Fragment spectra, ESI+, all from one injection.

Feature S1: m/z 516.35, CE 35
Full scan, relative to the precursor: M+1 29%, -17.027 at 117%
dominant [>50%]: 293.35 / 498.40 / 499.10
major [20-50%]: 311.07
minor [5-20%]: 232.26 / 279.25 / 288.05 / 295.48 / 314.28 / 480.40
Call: Best ion formula, uncertain: C27H50NO8+. The call may need more than this one scan. Eluted at 79.6 min.

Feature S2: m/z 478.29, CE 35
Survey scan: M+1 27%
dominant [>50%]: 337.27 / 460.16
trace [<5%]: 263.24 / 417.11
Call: Best ion formula, uncertain: C23H45NO7P+. The call may need more than this one scan. Eluted at 79.7 min.

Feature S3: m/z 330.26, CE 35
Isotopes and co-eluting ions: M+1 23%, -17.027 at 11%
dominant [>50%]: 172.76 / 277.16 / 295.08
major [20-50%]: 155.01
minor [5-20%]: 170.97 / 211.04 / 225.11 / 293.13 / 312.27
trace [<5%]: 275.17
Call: Best ion formula, uncertain: C18H36NO4+. The call may need more than this one scan. Eluted at 79.1 min.

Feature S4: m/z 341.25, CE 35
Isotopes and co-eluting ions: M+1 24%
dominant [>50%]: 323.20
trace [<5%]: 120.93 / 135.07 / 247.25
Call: Best ion formula, uncertain: C23H33O2+. The call may need more than this one scan. Eluted at 80.4 min.

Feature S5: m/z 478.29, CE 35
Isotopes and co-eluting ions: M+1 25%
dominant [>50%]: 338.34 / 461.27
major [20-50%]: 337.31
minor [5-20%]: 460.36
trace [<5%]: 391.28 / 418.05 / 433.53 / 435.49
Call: Best ion formula, uncertain: C23H45NO7P+. The call may need more than this one scan. Eluted at 80.3 min.

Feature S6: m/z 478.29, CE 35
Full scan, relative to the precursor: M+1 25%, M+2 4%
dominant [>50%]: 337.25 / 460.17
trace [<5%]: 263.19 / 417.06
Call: Best ion formula, uncertain: C23H45NO7P+. The call may need more than this one scan. Eluted at 80.1 min.

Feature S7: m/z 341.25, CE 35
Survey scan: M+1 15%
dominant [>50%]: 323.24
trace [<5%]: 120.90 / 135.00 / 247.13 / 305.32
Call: Best ion formula, uncertain: C23H33O2+. The call may need more than this one scan. Eluted at 79.8 min.

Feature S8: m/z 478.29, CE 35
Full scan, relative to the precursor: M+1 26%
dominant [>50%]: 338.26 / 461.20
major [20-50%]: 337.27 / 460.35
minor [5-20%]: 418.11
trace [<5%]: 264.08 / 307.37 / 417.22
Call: Best ion formula, uncertain: C23H45NO7P+. The call may need more than this one scan. Eluted at 80.2 min.

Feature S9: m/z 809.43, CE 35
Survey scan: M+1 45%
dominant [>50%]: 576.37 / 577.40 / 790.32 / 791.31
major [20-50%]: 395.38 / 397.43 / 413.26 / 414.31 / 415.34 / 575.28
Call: Best ion formula, uncertain: C42H65O15+. The call may need more than this one scan. Eluted at 80.2 min.

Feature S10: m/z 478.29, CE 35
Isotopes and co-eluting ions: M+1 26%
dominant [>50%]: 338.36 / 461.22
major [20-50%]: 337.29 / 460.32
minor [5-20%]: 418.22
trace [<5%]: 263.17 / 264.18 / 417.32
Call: Best ion formula, uncertain: C23H45NO7P+. The call may need more than this one scan. Eluted at 80.2 min.

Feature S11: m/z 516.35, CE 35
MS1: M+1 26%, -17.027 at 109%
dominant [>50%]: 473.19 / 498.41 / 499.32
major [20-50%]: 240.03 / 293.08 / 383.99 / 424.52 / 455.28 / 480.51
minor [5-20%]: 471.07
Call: Best ion formula, uncertain: C27H50NO8+. The call may need more than this one scan. Eluted at 79.6 min.

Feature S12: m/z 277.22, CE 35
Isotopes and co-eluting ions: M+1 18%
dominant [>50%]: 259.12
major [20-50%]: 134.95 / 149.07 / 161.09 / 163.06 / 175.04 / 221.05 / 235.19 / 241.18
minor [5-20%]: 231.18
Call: Best ion formula, uncertain: C18H29O2+. The call may need more than this one scan. Eluted at 79.3 min.

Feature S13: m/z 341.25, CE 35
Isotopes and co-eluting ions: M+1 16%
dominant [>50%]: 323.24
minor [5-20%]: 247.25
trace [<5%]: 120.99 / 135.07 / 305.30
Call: Best ion formula, uncertain: C23H33O2+. The call may need more than this one scan. Eluted at 80.4 min.

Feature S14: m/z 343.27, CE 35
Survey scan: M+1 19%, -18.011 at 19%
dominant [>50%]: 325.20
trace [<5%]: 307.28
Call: Best ion formula, uncertain: C20H39O2S+. The call may need more than this one scan. Eluted at 80.0 min.

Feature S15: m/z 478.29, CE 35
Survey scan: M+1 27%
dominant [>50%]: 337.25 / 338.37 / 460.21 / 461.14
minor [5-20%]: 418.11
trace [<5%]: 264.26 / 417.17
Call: Best ion formula, uncertain: C23H45NO7P+. The call may need more than this one scan. Eluted at 79.7 min.

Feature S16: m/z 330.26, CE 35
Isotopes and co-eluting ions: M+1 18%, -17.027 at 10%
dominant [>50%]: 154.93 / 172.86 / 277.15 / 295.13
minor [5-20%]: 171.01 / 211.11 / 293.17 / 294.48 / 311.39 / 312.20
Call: Best ion formula, uncertain: C18H36NO4+. The call may need more than this one scan. Eluted at 79.0 min.

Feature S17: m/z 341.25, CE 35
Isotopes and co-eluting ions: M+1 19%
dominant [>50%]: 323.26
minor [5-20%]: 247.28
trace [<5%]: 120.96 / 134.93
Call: Best ion formula, uncertain: C23H33O2+. The call may need more than this one scan. Eluted at 79.4 min.

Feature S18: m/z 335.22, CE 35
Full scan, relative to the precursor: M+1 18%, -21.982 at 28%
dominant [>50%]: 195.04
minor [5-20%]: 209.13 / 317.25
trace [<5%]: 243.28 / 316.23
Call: Best ion formula, uncertain: C18H32NaO4+. The call may need more than this one scan. Eluted at 79.1 min.

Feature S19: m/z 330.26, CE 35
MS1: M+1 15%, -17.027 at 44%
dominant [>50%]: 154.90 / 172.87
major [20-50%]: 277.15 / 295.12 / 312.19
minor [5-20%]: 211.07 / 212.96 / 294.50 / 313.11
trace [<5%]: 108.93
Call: Best ion formula, uncertain: C18H36NO4+. The call may need more than this one scan. Eluted at 80.5 min.

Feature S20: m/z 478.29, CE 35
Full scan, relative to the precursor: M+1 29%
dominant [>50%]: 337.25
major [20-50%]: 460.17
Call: Best ion formula, uncertain: C23H45NO7P+. The call may need more than this one scan. Eluted at 79.6 min.

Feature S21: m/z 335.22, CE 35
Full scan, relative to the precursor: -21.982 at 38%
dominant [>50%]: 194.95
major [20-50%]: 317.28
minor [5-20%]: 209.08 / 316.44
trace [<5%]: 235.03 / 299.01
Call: Best ion formula, uncertain: C18H32NaO4+. The call may need more than this one scan. Eluted at 79.2 min.

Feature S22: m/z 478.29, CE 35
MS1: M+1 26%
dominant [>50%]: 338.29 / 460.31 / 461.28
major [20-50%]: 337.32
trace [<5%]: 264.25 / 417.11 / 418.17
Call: Best ion formula, uncertain: C23H45NO7P+. The call may need more than this one scan. Eluted at 79.7 min.

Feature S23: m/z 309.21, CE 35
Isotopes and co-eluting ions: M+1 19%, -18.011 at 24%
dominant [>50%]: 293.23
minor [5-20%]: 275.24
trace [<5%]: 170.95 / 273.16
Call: Best ion formula, uncertain: C18H29O4+. The call may need more than this one scan. Eluted at 79.0 min.

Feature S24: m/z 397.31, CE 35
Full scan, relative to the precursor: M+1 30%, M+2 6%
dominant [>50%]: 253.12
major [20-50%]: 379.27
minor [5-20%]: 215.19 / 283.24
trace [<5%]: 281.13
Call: Best ion formula, uncertain: C27H41O2+. The call may need more than this one scan. Eluted at 80.3 min.

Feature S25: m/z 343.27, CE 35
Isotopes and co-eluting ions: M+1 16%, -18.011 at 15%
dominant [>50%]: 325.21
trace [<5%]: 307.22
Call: Best ion formula, uncertain: C20H39O2S+. The call may need more than this one scan. Eluted at 80.0 min.

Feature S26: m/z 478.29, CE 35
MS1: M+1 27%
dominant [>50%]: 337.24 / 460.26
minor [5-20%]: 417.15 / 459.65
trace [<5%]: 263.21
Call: Best ion formula, uncertain: C23H45NO7P+. The call may need more than this one scan. Eluted at 79.6 min.

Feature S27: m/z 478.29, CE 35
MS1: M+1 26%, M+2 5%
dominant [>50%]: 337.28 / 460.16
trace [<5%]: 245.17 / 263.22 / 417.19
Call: Best ion formula, uncertain: C23H45NO7P+. The call may need more than this one scan. Eluted at 80.2 min.

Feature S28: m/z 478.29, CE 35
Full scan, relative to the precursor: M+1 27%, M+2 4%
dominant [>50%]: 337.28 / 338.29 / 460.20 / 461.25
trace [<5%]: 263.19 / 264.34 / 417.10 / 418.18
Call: Best ion formula, uncertain: C23H45NO7P+. The call may need more than this one scan. Eluted at 79.8 min.

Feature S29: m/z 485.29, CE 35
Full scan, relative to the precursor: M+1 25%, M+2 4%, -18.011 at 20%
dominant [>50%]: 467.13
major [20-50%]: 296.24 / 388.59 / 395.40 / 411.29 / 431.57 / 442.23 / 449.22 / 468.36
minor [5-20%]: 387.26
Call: Best ion formula, uncertain: C22H46O9P+. The call may need more than this one scan. Eluted at 80.4 min.

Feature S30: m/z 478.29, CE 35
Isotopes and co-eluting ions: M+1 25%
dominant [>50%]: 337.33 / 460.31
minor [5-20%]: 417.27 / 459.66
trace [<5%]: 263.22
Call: Best ion formula, uncertain: C23H45NO7P+. The call may need more than this one scan. Eluted at 80.5 min.

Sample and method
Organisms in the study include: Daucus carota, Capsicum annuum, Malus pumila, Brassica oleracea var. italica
Instrument: LTQ-FT (Thermo Fisher Scientific)
Run details: tissue: fruit; organism: Solanum melongena; isolate: KDRI2022_SE62_KP006
Study: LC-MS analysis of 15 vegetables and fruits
